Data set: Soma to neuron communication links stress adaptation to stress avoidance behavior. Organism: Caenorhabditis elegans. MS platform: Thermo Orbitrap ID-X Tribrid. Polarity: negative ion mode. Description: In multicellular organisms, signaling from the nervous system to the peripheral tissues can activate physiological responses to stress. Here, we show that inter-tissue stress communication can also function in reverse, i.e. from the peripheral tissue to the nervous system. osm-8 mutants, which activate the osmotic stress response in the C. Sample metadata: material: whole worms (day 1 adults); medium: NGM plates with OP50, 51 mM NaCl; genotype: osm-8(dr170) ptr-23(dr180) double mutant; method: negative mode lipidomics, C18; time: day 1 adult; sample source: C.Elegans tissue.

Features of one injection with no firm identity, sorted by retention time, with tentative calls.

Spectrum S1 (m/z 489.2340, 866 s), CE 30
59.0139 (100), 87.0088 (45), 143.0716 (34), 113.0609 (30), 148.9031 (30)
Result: Best ion formula, uncertain: C23H37O11-. This scan alone may not settle the call. Estimated probability 0.83. The spectrum may be mixed.
Assigned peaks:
59.0139: C2H3O2-
87.0088: C3H3O3-
113.0609: C6H9O2-
143.0716: C7H11O3-

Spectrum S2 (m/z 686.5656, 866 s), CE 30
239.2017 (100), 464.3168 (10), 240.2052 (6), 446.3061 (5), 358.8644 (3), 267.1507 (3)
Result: Formula candidates: C42H76N3O2S- (55% of fragment height). The spectrum may be mixed.

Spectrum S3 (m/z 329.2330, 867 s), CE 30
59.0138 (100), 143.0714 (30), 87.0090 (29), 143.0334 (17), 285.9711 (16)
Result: Best ion formula, uncertain: C18H33O5-. Estimated probability 0.57. The spectrum may be mixed.
Assigned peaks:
59.0138: C2H3O2-
87.0090: C3H3O3-
143.0714: C7H11O3-

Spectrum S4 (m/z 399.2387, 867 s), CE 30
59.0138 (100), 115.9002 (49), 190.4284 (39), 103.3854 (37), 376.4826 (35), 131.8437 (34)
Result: Best ion formula, uncertain: C21H35O7-. Some main peaks are unassigned, so the spectrum may be mixed. The spectrum may be mixed.

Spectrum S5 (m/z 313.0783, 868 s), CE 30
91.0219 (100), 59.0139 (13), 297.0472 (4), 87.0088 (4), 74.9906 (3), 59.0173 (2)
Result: Formula candidates: C11H21O6S2- (93% of fragment height). If right, neutral C11H22O6S2, [M-H]-. Assuming C11H21O6S2-: fragment formulas: 297.0472 C10H17O6S2-, 91.0219 C3H7OS-, 59.0139 C2H3O2-. The spectrum may be mixed.

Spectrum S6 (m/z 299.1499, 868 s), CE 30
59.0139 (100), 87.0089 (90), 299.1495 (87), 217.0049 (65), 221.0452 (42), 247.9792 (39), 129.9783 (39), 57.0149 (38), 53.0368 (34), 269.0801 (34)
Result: Best ion formula, uncertain: C15H23O6-. This scan alone may not settle the call. The spectrum may be mixed.

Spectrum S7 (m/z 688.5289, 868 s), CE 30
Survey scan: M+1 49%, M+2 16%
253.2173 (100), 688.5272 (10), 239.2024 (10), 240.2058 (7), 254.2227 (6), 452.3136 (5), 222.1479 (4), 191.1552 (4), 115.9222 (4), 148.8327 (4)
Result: C38H75NO7P-; most likely C38H76NO7P as [M-H]-. No structure assigned. Likely class: Glycerophospholipids. Estimated probability 0.98.
Assigned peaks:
239.2024: C15H27O2-
253.2173: C16H29O2-
452.3136: C22H47NO6P-
688.5272: C38H75NO7P- (precursor)

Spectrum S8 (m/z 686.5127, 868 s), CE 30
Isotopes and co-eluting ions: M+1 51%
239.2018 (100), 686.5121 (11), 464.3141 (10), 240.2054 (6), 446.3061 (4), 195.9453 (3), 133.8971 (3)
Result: C38H73NO7P-; most likely C38H74NO7P as [M-H]-. No structure assigned. Estimated probability 0.96.
Assigned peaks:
239.2018: C15H27O2-
464.3141: C23H47NO6P-
686.5121: C38H73NO7P- (precursor)

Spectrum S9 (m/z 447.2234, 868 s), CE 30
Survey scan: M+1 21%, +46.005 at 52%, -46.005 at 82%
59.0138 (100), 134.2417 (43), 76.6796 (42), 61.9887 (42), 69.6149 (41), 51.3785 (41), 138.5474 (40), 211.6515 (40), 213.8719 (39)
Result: Composition C21H35O10-; not identified further. This scan alone may not settle the call. Some main peaks are unassigned, so the spectrum may be mixed.

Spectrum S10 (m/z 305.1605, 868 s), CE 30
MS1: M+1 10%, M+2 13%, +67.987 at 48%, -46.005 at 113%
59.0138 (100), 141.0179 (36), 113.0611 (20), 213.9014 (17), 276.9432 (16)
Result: Best ion formula, uncertain: C14H25O7-. Estimated probability 0.64.
Assigned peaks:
59.0138: C2H3O2-
113.0611: C6H9O2-

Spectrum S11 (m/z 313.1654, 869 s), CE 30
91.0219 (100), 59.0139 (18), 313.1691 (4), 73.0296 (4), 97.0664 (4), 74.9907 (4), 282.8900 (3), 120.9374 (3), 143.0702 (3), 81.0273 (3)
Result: Best ion formula, uncertain: C16H25O6-. This scan alone may not settle the call. Some main peaks are unassigned, so the spectrum may be mixed. The spectrum may be mixed.

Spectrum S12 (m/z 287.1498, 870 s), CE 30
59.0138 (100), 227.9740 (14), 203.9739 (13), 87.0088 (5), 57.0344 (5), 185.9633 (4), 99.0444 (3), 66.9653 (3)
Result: Best ion formula, uncertain: C14H23O6-. Estimated probability 0.57. The spectrum may be mixed.
Assigned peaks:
57.0344: C3H5O-
59.0138: C2H3O2-
87.0088: C3H3O3-

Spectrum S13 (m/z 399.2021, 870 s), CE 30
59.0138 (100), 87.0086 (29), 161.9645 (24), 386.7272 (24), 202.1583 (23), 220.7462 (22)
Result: Best ion formula, uncertain: C20H31O8-. Estimated probability 0.78. The spectrum may be mixed.
Assigned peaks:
59.0138: C2H3O2-
87.0086: C3H3O3-

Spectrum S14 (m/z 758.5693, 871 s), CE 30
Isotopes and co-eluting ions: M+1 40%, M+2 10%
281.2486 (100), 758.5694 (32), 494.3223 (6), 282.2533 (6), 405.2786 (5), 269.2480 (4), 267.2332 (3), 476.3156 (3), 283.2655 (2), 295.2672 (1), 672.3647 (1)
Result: C42H81NO8P-; most likely C42H82NO8P as [M-H]-. No structure assigned. Estimated probability 0.98.
Assigned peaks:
269.2480: C17H33O2-
281.2486: C18H33O2-
405.2786: C21H42O5P-
758.5694: C42H81NO8P- (precursor)

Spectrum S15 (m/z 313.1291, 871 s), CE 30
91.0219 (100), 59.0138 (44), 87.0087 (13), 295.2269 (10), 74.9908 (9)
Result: Best ion formula, uncertain: C15H21O7-. This scan alone may not settle the call. Some main peaks are unassigned, so the spectrum may be mixed. The spectrum may be mixed.

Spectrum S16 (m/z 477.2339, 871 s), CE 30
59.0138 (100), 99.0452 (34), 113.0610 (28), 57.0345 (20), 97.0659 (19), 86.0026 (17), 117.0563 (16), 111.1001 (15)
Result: Best ion formula, uncertain: C22H37O11-. Estimated probability 0.86. The spectrum may be mixed.
Assigned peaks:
57.0345: C3H5O-
59.0138: C2H3O2-
97.0659: C6H9O-
99.0452: C5H7O2-
113.0610: C6H9O2-
117.0563: C5H9O3-
